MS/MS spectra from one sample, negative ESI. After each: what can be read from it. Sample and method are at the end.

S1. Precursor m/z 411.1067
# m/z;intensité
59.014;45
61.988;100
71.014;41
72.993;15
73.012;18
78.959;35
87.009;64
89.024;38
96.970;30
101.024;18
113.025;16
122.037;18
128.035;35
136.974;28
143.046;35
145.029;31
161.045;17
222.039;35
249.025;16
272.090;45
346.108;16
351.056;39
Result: Small ions: 128.035 C5H6NO3-, 113.025 C5H5O3-, 101.024 C4H5O3-, 89.024 C3H5O3-, 87.009 C3H3O3-, 72.993 C2HO3-, 71.014 C3H3O2-, 59.014 C2H3O2-. Collision energy 27.5.

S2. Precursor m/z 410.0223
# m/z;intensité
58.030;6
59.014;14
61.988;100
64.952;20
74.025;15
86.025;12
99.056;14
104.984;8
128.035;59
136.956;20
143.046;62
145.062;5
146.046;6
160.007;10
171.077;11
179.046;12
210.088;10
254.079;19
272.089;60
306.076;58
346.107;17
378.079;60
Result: Small ions: 171.077 C7H11N2O3-, 146.046 C5H8NO4-, 145.062 C5H9N2O3-, 143.046 C5H7N2O3-, 128.035 C5H6NO3-, 99.056 C4H7N2O-, 86.025 C3H4NO2-, 74.025 C2H4NO2-, 59.014 C2H3O2-, 58.030 C2H4NO-. Collision energy 27.5.

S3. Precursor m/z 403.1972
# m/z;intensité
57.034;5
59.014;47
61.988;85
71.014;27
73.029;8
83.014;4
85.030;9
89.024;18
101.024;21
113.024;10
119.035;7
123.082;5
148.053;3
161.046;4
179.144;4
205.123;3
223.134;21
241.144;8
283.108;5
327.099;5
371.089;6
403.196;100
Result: The ion is C19H31O9-. (p = 1.00). Collision energy 27.5.
Peak assignments: 57.034 C3H5O- | 59.014 C2H3O2- | 71.014 C3H3O2- | 73.029 C3H5O2- | 83.014 C4H3O2- | 85.030 C4H5O2- | 89.024 C3H5O3- | 101.024 C4H5O3- | 113.024 C5H5O3- | 119.035 C4H7O4- | 123.082 C8H11O- | 161.046 C6H9O5- | 179.144 C12H19O- | 223.134 C13H19O3- loss of C6H12O6 | 241.144 C13H21O4- loss of C6H10O5 | 403.196 C19H31O9- precursor

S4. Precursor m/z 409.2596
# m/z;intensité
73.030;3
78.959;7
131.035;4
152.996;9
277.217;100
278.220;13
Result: Likely formula C23H38O6 ([M-H]-, ion C23H37O6-). (p = 0.85). Collision energy 27.5.
Peak assignments: 131.035 C5H7O4- | 277.217 C18H29O2- loss of C5H8O4

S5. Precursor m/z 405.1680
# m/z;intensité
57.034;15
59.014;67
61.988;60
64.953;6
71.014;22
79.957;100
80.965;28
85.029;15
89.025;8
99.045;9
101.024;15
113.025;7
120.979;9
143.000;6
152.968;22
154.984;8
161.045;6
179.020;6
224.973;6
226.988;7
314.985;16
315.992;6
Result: Small ions: 113.025 C5H5O3-, 101.024 C4H5O3-, 99.045 C5H7O2-, 89.025 C3H5O3-, 85.029 C4H5O2-, 71.014 C3H3O2-, 59.014 C2H3O2-, 57.034 C3H5O-. Collision energy 27.5.

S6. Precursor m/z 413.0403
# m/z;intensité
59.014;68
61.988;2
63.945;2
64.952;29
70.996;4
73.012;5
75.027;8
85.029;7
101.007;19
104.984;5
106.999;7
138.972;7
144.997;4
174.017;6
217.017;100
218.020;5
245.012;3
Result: Ranked ion formulas (unconfirmed): C17H18ClN2O4S2- (87% of fragment height). Small ions: 85.029 C4H5O2-, 59.014 C2H3O2-. Collision energy 27.5.

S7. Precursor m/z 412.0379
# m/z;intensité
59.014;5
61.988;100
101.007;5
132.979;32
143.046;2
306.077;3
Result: Ranked ion formulas (unconfirmed): C13H18NO10S2- (84% of fragment height). Collision energy 27.5.

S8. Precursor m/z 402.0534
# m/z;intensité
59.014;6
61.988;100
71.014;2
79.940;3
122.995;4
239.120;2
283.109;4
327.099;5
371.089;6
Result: Ranked ion formulas (unconfirmed): C12H20NO10S2- (76% of fragment height); C15H17ClN3O6S- (62% of fragment height). Small ions: 59.014 C2H3O2-. Collision energy 27.5.

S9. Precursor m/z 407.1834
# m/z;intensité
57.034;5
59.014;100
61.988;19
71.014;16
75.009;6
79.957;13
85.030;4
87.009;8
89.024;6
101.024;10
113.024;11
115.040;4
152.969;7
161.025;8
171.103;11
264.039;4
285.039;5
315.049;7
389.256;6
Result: Ranked ion formulas (unconfirmed): C20H27N2O7- (74% of fragment height). Small ions: 171.103 C9H15O3-, 113.024 C5H5O3-, 101.024 C4H5O3-, 89.024 C3H5O3-, 87.009 C3H3O3-, 75.009 C2H3O3-, 71.014 C3H3O2-, 59.014 C2H3O2-. Collision energy 27.5.

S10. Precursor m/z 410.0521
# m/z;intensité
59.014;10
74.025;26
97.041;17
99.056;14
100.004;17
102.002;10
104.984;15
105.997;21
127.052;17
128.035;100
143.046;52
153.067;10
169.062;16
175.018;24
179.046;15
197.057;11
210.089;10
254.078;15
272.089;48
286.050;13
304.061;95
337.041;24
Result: Ranked ion formulas (unconfirmed): C13H12N7O7S- (88% of fragment height). Small ions: 169.062 C7H9N2O3-, 143.046 C5H7N2O3-, 128.035 C5H6NO3-, 127.052 C5H7N2O2-, 100.004 C3H2NO3-, 99.056 C4H7N2O-, 97.041 C4H5N2O-, 74.025 C2H4NO2-, 59.014 C2H3O2-. Collision energy 27.5.

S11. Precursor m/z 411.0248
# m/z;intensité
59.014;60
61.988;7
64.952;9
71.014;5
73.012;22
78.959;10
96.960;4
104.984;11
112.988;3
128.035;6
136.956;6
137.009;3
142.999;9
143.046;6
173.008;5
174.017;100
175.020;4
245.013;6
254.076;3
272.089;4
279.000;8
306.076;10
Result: Small ions: 143.046 C5H7N2O3-, 142.999 C5H3O5-, 128.035 C5H6NO3-, 71.014 C3H3O2-, 59.014 C2H3O2-. Collision energy 27.5.

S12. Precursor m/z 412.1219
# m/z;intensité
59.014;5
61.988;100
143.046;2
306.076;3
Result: Ranked ion formulas (unconfirmed): C14H26N3O7S2- (100% of fragment height). Small ions: 59.014 C2H3O2-. Collision energy 27.5.

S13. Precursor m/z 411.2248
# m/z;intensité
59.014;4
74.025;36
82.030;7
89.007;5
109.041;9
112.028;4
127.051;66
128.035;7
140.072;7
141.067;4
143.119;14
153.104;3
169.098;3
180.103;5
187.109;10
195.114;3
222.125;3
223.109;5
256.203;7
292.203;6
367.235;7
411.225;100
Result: Likely formula C19H32N4O6 ([M-H]-, ion C19H31N4O6-). (p = 0.81). Collision energy 27.5.
Peak assignments: 59.014 C2H3O2- | 74.025 C2H4NO2- | 82.030 C4H4NO- | 109.041 C5H5N2O- | 127.051 C5H7N2O2- | 128.035 C5H6NO3- | 140.072 C7H10NO2- | 141.067 C6H9N2O2- | 143.119 C7H15N2O- | 153.104 C8H13N2O- | 169.098 C8H13N2O2- | 180.103 C10H14NO2- | 187.109 C8H15N2O3- | 195.114 C10H15N2O2- | 222.125 C11H16N3O2- loss of C8H15NO4 | 223.109 C11H15N2O3- loss of C8H16N2O3 | 256.203 C13H26N3O2- loss of C6H5NO4 | 292.203 C16H26N3O2- loss of C3H5NO4 | 367.235 C18H31N4O4- loss of CO2 | 411.225 C19H31N4O6- precursor
Candidates for C19H32N4O6 [M-H]-, with the chance of each: CCC(C)C(NC(=O)C(CC(C)C)NC(=O)C1CCC(=O)N1)C(=O)NCC(=O)O (in silico) (0.05) | CCC(C)C(NC(=O)C1CCC(=O)N1)C(=O)NC(CC(C)C)C(=O)NCC(=O)O (in silico) (0.04) | CC(C)CC(NC(=O)C(CC(C)C)NC(=O)C1CCC(=O)N1)C(=O)NCC(=O)O (in silico) (0.04) | other (0.87)

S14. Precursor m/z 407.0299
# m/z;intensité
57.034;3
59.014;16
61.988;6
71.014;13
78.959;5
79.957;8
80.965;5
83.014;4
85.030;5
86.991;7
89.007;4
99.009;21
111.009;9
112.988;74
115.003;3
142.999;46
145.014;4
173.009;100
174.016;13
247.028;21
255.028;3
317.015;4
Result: Small ions: 142.999 C5H3O5-, 111.009 C5H3O3-, 99.009 C4H3O3-, 71.014 C3H3O2-, 59.014 C2H3O2-. Collision energy 27.5.

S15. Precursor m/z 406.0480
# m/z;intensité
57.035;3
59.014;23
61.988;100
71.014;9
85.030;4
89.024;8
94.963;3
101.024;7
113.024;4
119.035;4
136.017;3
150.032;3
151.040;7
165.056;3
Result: Ranked ion formulas (unconfirmed): C11H20NO11S2- (94% of fragment height). If C11H20NO11S2-: fragments: 151.040 C8H7O3-, 113.024 C5H5O3-, 101.024 C4H5O3-, 89.024 C3H5O3-, 71.014 C3H3O2-, 59.014 C2H3O2-. Collision energy 27.5.

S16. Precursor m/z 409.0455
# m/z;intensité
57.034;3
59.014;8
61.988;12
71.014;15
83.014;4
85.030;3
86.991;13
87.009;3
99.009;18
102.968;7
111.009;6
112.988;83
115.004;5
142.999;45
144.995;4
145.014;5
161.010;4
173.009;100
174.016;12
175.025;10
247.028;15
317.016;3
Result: Small ions: 142.999 C5H3O5-, 115.004 C4H3O4-, 111.009 C5H3O3-, 99.009 C4H3O3-, 71.014 C3H3O2-, 59.014 C2H3O2-. Collision energy 27.5.

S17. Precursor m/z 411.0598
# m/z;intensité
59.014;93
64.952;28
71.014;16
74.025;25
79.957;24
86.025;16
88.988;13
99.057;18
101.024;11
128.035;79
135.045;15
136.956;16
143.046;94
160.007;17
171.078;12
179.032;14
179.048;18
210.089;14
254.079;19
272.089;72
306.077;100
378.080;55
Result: Small ions: 171.078 C7H11N2O3-, 143.046 C5H7N2O3-, 128.035 C5H6NO3-, 101.024 C4H5O3-, 99.057 C4H7N2O-, 86.025 C3H4NO2-, 74.025 C2H4NO2-, 71.014 C3H3O2-, 59.014 C2H3O2-. Collision energy 27.5.

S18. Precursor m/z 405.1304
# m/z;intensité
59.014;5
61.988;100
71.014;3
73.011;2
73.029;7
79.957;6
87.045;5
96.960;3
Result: Small ions: 73.029 C3H5O2-, 59.014 C2H3O2-. Collision energy 27.5.

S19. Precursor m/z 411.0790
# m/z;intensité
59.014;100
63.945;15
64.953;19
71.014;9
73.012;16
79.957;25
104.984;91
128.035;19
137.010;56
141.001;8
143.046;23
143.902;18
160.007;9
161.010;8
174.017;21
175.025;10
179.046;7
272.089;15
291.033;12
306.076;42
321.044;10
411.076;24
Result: Small ions: 143.046 C5H7N2O3-, 128.035 C5H6NO3-, 71.014 C3H3O2-, 59.014 C2H3O2-. Collision energy 27.5.

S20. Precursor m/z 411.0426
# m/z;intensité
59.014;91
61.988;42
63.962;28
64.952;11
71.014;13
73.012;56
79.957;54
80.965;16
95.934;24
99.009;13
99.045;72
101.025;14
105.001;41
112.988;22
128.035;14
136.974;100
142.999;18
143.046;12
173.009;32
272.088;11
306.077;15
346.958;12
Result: Small ions: 142.999 C5H3O5-, 128.035 C5H6NO3-, 101.025 C4H5O3-, 99.045 C5H7O2-, 99.009 C4H3O3-, 71.014 C3H3O2-, 59.014 C2H3O2-. Collision energy 27.5.

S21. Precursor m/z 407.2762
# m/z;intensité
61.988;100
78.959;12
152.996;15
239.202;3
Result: Ranked ion formulas (unconfirmed): C19H39N2O7- (55% of fragment height). Collision energy 27.5.

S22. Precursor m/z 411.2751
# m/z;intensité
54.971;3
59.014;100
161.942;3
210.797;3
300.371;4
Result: Likely formula C23H40O6 ([M-H]-, ion C23H39O6-). (p = 0.87). Collision energy 27.5.
Peak assignments: 59.014 C2H3O2-

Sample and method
Study organism: Allium macrostemon
Mass spectrometer: Q Exactive
Project: Reference metabolome of Allium macrostemon, several tissues, redundant spectra removed
